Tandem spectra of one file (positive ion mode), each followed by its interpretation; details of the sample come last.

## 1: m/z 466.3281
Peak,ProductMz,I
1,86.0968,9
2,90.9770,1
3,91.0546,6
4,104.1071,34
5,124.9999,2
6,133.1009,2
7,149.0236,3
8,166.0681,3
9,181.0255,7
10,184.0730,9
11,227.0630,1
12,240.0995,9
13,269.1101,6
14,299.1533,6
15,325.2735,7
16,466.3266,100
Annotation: Tentative formulas, best first: C23H49NO6P+, score 0.65. Top candidate: [M+H]+ of C23H48NO6P. Assuming C23H49NO6P+: peaks explained: 325.2735 C20H37O3+, 240.0995 C8H19NO5P+, 184.0730 C5H15NO4P+, 181.0255 C5H10O5P+, 149.0236 C8H5O3+, 133.1009 C10H13+, 124.9999 C2H6O4P+, 104.1071 C5H14NO+, 91.0546 C7H7+, 86.0968 C5H12N+. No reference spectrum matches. The spectrum may be mixed. RT = 1.8 min Collision energy 25.

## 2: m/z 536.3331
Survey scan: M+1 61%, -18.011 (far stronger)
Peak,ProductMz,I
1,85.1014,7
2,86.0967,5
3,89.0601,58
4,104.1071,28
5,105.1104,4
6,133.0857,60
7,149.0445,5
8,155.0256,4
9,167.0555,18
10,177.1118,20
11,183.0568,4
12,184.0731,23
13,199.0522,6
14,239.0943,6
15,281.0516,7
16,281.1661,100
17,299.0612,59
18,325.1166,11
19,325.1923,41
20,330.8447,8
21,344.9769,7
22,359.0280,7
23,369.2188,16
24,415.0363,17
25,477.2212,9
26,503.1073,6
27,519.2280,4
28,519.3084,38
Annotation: Neutral losses: NH3 to 519.3084. By mass alone: 149.0445 C5H9O5+, 133.0857 C6H13O3+, 104.1071 C5H14NO+, 89.0601 C4H9O2+, 85.1014 C6H13+. No confident formula. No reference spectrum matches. RT = 1.8 min Collision energy 25.

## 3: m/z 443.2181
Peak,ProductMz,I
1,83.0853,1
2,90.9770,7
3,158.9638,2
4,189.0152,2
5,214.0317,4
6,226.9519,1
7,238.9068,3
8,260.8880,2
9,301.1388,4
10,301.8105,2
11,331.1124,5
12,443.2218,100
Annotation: Composition C24H36KO5+; not identified further. Another ion of the same compound would help confirm this. RT = 1.9 min Collision energy 25.

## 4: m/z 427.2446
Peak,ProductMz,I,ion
1,85.0288,50,C4H5O2+
2,86.0322,10,
3,144.1014,2,
4,167.1041,7,C8H16NaO2+
5,189.0154,4,C8H6NaO4+
6,266.2552,3,
7,301.1404,8,C16H22NaO4+ (C8H14O lost)
8,315.1198,10,C16H20NaO5+ (C8H16 lost)
9,368.2872,6,
10,427.2463,100,precursor
Annotation: Likely formula C24H36O5 ([M+Na]+, ion C24H36NaO5+). The spectrum may be mixed. RT = 1.9 min Collision energy 25.
Candidates for C24H36O5 [M+Na]+, with the chance of each: 2-O-octanoyl 1-O-octyl benzene-1,2-dicarboxylate, CCCCCCCCOC(=O)c1ccccc1C(=O)OC(=O)CCCCCCC (17%) | something else (83%)

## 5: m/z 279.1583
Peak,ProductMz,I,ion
1,80.9483,5,
2,149.0230,100,C8H5O3+ (C8H18O lost)
3,167.0336,10,C8H7O4+ (C8H16 lost)
Annotation: [M+H]+ of C16H22O4; a weak lead is MEHP, CCCCC(CC)COC(=O)c1ccccc1C(=O)O or something close to it. Likely class: Benzene and substituted derivatives. RT = 1.9 min Collision energy 25.
Candidates for C16H22O4 [M+H]+, with the chance of each: MEHP, CCCCC(CC)COC(=O)c1ccccc1C(=O)O (46%) | Octyl hydrogen phthalate, CCCCCCCCOC(=O)c1ccccc1C(=O)O (4%) | something else (50%)

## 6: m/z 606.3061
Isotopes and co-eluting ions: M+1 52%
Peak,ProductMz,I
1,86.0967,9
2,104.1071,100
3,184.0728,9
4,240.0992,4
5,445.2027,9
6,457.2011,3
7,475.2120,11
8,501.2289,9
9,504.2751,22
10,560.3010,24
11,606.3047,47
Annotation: By mass alone: 104.1071 C5H14NO+, 86.0967 C5H12N+. Tentative formulas, best first: C30H49NNaO8S+, score 0.25. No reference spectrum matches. RT = 1.9 min Collision energy 25.

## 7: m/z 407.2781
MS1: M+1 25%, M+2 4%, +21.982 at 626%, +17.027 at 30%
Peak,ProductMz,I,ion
1,111.1170,8,C8H15+
2,129.1272,5,C8H17O+
3,149.0231,100,C8H5O3+
4,167.0336,17,C8H7O4+
Annotation: Likely formula C24H38O5 ([M+H]+, ion C24H39O5+). Likely class: Benzene and substituted derivatives. RT = 1.9 min Collision energy 25.
Candidates for C24H38O5 [M+H]+, with the chance of each: CCCCC(CC)COC(=O)c1ccccc1C(=O)OCC(CC)CC(O)CC (5%) | CCCCCCCCOC(=O)c1ccccc1C(=O)OCCCCCCCCO (in silico) (5%) | something else (90%)

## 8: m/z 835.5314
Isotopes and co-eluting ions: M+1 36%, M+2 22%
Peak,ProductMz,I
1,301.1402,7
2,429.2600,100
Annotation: Best ion formula, uncertain: C48H76NaO10+. RT = 1.9 min Collision energy 25.

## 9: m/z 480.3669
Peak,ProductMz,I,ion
1,339.2886,100,C21H39O3+ (C7H11NO2 lost)
Annotation: Best ion formula, uncertain: C28H50NO5+. The spectrum may be mixed. RT = 1.9 min Collision energy 25.

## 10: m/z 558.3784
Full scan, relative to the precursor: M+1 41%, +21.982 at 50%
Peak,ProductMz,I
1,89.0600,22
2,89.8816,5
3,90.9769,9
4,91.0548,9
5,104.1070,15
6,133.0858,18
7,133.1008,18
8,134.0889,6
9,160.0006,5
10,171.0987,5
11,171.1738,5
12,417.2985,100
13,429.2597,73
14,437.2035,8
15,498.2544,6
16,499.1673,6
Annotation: Composition C33H52NO6+; not identified further. RT = 1.9 min Collision energy 25.

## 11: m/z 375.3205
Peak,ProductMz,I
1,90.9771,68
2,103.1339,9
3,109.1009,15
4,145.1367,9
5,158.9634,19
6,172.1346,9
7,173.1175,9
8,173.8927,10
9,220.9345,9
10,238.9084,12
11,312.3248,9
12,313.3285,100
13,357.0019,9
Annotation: By mass alone: 173.1175 C9H17O3+, 109.1009 C8H13+. No confident formula. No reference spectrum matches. RT = 1.9 min Collision energy 25.

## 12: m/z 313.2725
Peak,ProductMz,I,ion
1,81.0704,4,C6H9+
2,83.0859,4,C6H11+
3,85.1015,5,C6H13+
4,89.0603,1,
5,90.9769,1,
6,95.0858,6,C7H11+
7,97.1013,3,C7H13+
8,99.1174,1,C7H15+
9,103.0756,1,C5H11O2+
10,109.1012,4,C8H13+
11,111.1165,1,C8H15+
12,121.1012,1,C9H13+ (C10H24O3 lost)
13,123.1168,2,C9H15+ (C10H22O3 lost)
14,137.1320,1,C10H17+ (C9H20O3 lost)
15,151.1475,1,C11H19+ (C8H18O3 lost)
16,153.1270,1,C10H17O+ (C9H20O2 lost)
17,217.1947,1,C16H25+ (C3H12O3 lost)
18,235.2056,1,C16H27O+ (C3H10O2 lost)
19,239.2364,2,C16H31O+ (C3H6O2 lost)
20,248.9006,1,
21,257.1287,1,
22,257.2469,2,C16H33O2+ (C3H4O lost)
23,266.9118,1,
24,271.2257,3,
25,282.2792,3,
26,296.2942,3,
27,313.2732,100,precursor
Annotation: Tentatively the lipid MG 16:0 (C19H38O4, [M+H-H2O]+). RT = 2.0 min Collision energy 25.

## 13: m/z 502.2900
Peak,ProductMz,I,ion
1,81.0703,3,
2,85.0289,4,C4H5O2+
3,85.0652,6,C5H9O+
4,111.0805,6,C7H11O+
5,120.9661,30,
6,127.0751,4,C7H11O2+
7,133.1010,100,C10H13+
8,145.9976,3,
9,149.0959,27,C10H13O+
10,153.0909,10,C9H13O2+
11,164.0079,45,C2H8NNaO4P+
12,171.1013,24,C9H15O3+
13,189.1118,21,C9H17O4+
14,264.2676,6,
15,339.2888,53,C21H39O3+ (C2H7NNaO4P lost)
16,361.2711,7,C21H38NaO3+ (C2H8NO4P lost)
17,441.2364,4,
18,443.2462,4,
19,459.2476,72,C21H41NaO7P+ (C2H5N lost)
20,502.2901,32,precursor
Annotation: Likely formula C23H46NO7P ([M+Na]+, ion C23H46NNaO7P+). The spectrum may be mixed. RT = 2.0 min Collision energy 25.

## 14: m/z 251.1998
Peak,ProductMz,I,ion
1,79.0546,5,C6H7+ (C10H20O2 lost)
2,81.0702,10,C6H9+ (C10H18O2 lost)
3,93.0701,7,C7H9+ (C9H18O2 lost)
4,95.0857,11,C7H11+ (C9H16O2 lost)
5,97.0650,6,C6H9O+ (C10H18O lost)
6,107.0856,9,C8H11+ (C8H16O2 lost)
7,109.1014,7,C8H13+ (C8H14O2 lost)
8,113.0961,8,C7H13O+ (C9H14O lost)
9,119.0855,8,C9H11+ (C7H16O2 lost)
10,121.1010,12,C9H13+ (C7H14O2 lost)
11,123.1167,5,C9H15+ (C7H12O2 lost)
12,127.1116,7,C8H15O+ (C8H12O lost)
13,131.0854,6,C10H11+ (C6H16O2 lost)
14,133.1010,9,C10H13+ (C6H14O2 lost)
15,135.0802,11,C9H11O+ (C7H16O lost)
16,135.1164,8,C10H15+ (C6H12O2 lost)
17,141.1273,6,C9H17O+ (C7H10O lost)
18,147.1165,6,C11H15+ (C5H12O2 lost)
19,149.0230,74,
20,149.0958,7,C10H13O+ (C6H14O lost)
21,149.1321,5,C11H17+ (C5H10O2 lost)
22,159.1164,5,
23,167.0338,5,
24,191.1791,5,C14H23+ (C2H4O2 lost)
25,215.1791,21,C16H23+ (2 H2O lost)
26,228.9650,6,
27,233.1896,24,C16H25O+ (H2O lost)
28,251.2001,100,precursor
Annotation: Composition C16H27O2+; not identified further. RT = 2.0 min Collision energy 25.

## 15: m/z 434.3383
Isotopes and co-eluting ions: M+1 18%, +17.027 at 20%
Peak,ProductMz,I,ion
1,86.0968,11,C5H12N+
2,124.9997,12,C2H6O4P+
3,184.0730,12,C5H15NO4P+
4,389.3209,1,
5,434.3384,100,precursor
Annotation: Likely formula C23H48NO4P ([M+H]+, ion C23H49NO4P+). Likely class: Organonitrogen compounds. RT = 2.0 min Collision energy 25.
Candidates for C23H48NO4P [M+H]+, with the chance of each: oleylphosphocholine, CCCCCCCCC=CCCCCCCCCOP(=O)([O-])OCC[N+](C)(C)C (30%) | something else (70%)

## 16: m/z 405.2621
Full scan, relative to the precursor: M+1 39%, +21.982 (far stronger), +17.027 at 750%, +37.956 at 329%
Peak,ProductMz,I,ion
1,127.1116,100,C8H15O+
2,149.0231,7,C8H5O3+
Annotation: Best ion formula, uncertain: C24H37O5+. RT = 2.0 min Collision energy 25.

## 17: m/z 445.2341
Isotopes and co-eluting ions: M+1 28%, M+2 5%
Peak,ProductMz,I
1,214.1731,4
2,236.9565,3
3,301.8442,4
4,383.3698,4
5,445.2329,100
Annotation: Composition C24H38KO5+; not identified further. Another ion of the same compound would help confirm this. RT = 2.0 min Collision energy 25.

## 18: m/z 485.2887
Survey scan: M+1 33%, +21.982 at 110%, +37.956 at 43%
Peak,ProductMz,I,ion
1,91.0545,5,C7H7+ benzyl/tropylium
2,133.1010,100,C10H13+
3,146.9815,9,
4,339.2885,4,
Annotation: [M+H]+ of C29H40O6, probably CCCc1ccc(C2OC(C(O)CO)C3OC(c4ccc(CCC)cc4)OC(CCC)C3O2)cc1. Likely class: Benzene and substituted derivatives. RT = 2.0 min Collision energy 25.
Candidates for C29H40O6 [M+H]+, with the chance of each: CCCc1ccc(C2OC(C(O)CO)C3OC(c4ccc(CCC)cc4)OC(CCC)C3O2)cc1 (85%) | something else (15%)

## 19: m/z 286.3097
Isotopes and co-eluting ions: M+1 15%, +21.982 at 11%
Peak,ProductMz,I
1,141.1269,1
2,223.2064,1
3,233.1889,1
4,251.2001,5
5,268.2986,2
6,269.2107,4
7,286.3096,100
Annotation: Composition C18H40NO+; not identified further. This scan alone may not settle the call. RT = 2.0 min Collision energy 25.

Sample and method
Source: Homo sapiens
Mass spectrometer: ABI Sciex 6600 TripleTOF
Strain: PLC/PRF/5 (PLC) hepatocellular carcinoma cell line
Material: Cultured cells
Genotype: wild type
Sample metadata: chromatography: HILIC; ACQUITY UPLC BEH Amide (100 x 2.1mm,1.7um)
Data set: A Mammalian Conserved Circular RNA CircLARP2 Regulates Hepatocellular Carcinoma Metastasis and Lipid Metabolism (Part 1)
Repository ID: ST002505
